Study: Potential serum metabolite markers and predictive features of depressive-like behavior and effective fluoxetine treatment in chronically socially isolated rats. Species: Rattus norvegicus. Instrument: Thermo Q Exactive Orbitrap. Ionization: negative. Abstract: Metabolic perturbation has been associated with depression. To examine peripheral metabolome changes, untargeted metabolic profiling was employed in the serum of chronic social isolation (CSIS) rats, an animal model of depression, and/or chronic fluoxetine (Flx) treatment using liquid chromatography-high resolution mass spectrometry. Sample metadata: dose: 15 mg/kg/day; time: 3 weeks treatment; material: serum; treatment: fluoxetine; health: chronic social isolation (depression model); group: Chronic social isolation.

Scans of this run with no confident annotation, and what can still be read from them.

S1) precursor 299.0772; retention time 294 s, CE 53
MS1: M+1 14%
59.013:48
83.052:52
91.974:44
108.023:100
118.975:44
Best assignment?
Best ion formula, uncertain: C13H15O8-. This scan alone may not settle the call. Much of the strong signal is not assigned to this ion.

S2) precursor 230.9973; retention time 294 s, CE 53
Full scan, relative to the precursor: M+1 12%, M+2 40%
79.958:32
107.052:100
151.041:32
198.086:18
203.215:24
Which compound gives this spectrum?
Ion formula C8H7O6S-; adduct and structure open. This scan alone may not settle the call.

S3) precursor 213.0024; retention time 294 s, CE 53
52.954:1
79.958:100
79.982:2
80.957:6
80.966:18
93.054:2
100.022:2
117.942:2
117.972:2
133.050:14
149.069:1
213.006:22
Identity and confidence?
Reads as inorganic or metal-containing ion. Confidence 0.80. The spectrum may be mixed.

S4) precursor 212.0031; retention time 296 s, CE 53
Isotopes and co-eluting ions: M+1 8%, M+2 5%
79.958:100
80.966:23 "HO3S-"
92.051:3
131.039:1
132.047:16 "C8H6NO-"
212.003:30 "C8H6NO4S- precursor"
Best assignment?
[M-H]- of C8H7NO4S; best candidate, uncertain: Indoxyl sulfate, O=S(=O)(O)Oc1c[nH]c2ccccc12. Class: Organic sulfuric acids and derivatives. Confidence 0.64.
Chance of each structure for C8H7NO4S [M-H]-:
- 0.64 Indoxyl sulfate, O=S(=O)(O)Oc1c[nH]c2ccccc12
- 0.03 O=S(=O)(O)Oc1ccc2[nH]ccc2c1 (in silico)
- 0.33 not listed

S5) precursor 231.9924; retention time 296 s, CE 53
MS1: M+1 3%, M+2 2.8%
79.958:18
91.020:15
107.039:47 "C6H5NO-•"
108.047:100
152.036:36 "C7H6NO3-"
231.993:31 "C7H6NO6S- precursor"
What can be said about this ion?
Ion C7H6NO6S-, likely [M-H]- of C7H7NO6S; structure open. Confidence 0.98.
Chance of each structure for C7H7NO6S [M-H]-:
- 0.06 Nc1cc(C(=O)O)ccc1OS(=O)(=O)O (in silico)
- 0.06 3-amino-2-hydroxy-5-sulfobenzoic acid, Nc1cc(S(=O)(=O)O)cc(C(=O)O)c1O
- 0.06 Nc1ccc(C(=O)O)cc1OS(=O)(=O)O (in silico)
- 0.82 not listed

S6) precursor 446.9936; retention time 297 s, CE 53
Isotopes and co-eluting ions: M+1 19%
69.977:15 "C2NS-"
79.958:100
91.976:22
130.826:18
163.866:25
212.003:36 "C8H6NO4S-"
355.838:19
355.964:19 "C11H9NaO8S2-•"
446.995:33 "C16H12N2NaO8S2- precursor"
Best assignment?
Best ion formula, uncertain: C16H12N2NaO8S2-. This ion alone may not settle the call. Confidence 0.82.

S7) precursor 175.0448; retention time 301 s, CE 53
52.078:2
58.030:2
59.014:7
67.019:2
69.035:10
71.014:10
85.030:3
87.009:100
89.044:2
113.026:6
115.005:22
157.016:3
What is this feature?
Formula: undetermined. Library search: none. The spectrum may be mixed.

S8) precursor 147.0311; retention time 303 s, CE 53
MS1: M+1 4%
57.034:76 "C3H5O-"
61.988:39
85.030:83 "C4H5O2-"
87.009:49 "C3H3O3-"
101.026:22
103.041:17 "C4H7O3-"
115.872:15
129.021:100
147.031:55 "C5H7O5- precursor"
Identity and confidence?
Ion formula C5H7O5-; adduct and structure open. Confidence 0.92.

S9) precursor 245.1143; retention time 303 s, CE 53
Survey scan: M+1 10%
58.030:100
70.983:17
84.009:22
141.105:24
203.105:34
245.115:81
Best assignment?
Losses from the precursor: C2H2O to 203.105. Tentative formulas, best first: C10H17N2O5-, score 0.30. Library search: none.

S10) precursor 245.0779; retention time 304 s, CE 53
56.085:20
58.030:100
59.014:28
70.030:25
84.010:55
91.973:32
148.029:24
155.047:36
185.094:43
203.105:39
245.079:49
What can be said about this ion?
Tentative formulas, best first: C9H13N2O6-, score 0.53. Top candidate: [M-H]- of C9H14N2O6. If C9H13N2O6-: main product ions: 155.047 C6H7N2O3-, 84.010 C3H2NO2-, 70.030 C3H4NO-, 59.014 C2H3O2-, 58.030 C2H4NO-. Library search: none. The spectrum may be mixed.

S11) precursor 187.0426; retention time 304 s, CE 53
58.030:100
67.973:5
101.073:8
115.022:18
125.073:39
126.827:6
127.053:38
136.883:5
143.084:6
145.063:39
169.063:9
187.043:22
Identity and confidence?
Formula: undetermined. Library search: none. The spectrum may be mixed.

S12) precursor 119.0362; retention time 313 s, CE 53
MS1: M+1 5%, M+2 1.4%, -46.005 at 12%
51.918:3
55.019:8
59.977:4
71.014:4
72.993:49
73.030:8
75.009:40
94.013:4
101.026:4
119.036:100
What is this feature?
Formula: undetermined. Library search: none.

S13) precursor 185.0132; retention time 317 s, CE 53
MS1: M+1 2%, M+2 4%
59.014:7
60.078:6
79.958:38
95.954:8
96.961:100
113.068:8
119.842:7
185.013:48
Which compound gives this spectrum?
Reads as inorganic or metal-containing ion. Confidence 0.80.

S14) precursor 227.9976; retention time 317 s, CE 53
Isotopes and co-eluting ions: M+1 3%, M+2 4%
79.958:49
81.017:10
92.052:12 "C6H6N-"
120.047:32
147.034:10
148.042:100 "C8H6NO2-"
162.116:9
193.003:9
227.998:35 "C8H6NO5S- precursor"
What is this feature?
Ion C8H6NO5S-, likely [M-H]- of C8H7NO5S; structure open. Confidence 0.89.

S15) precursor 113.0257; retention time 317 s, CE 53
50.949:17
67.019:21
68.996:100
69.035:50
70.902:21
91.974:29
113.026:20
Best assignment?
Formula: undetermined. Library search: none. The spectrum may be mixed.

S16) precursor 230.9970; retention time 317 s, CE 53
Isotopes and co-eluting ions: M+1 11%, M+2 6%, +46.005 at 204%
75.047:20
79.958:33
107.051:100 "C7H7O-"
151.041:41 "C8H7O3-"
187.008:20 "C7H7O4S-"
230.998:26 "C8H7O6S- precursor"
Best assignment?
Likely 3-Hydroxyphenylaceitic acid sulfate, O=C(O)Cc1cccc(OS(=O)(=O)O)c1 (C8H8O6S, [M-H]-). Confidence 0.77.
Chance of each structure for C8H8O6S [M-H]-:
- 0.77 3-Hydroxyphenylaceitic acid sulfate, O=C(O)Cc1cccc(OS(=O)(=O)O)c1
- 0.23 not listed

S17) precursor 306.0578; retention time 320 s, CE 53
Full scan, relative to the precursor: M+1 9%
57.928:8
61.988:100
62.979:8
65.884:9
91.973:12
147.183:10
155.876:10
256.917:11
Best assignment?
Tentative formulas, best first: C9H12N3O9-, score 0.19. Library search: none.

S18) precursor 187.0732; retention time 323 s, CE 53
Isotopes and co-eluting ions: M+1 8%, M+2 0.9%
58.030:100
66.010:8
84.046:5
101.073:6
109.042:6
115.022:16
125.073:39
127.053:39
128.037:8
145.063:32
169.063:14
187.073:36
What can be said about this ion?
Losses from the precursor: H2O to 169.063, C2H2O to 145.063, C2H4O2 to 127.053. Formula: undetermined. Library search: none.

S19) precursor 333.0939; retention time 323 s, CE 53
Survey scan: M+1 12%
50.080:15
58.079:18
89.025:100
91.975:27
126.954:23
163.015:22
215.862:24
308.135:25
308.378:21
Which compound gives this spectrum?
Tentative formulas, best first: C12H17N2O9-, score 0.28. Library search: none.

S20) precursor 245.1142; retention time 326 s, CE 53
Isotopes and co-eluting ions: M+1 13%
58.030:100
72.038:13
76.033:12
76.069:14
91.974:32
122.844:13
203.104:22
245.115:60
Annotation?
Losses from the precursor: C2H2O to 203.104. Formula: undetermined. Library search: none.

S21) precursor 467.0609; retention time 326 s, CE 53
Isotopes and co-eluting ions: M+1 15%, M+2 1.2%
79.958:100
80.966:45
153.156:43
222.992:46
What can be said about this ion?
Reads as inorganic or metal-containing ion. Confidence 0.80.

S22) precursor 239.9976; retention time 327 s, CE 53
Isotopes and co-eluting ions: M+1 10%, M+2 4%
79.958:5
104.051:5 "C7H6N-"
131.039:10
132.047:8 "C8H6NO-"
159.034:60 "C9H5NO2-•"
160.042:100 "C9H6NO2-"
239.998:28 "C9H6NO5S- precursor"
Annotation?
Best ion formula, uncertain: C9H6NO5S-. Confidence 0.81.
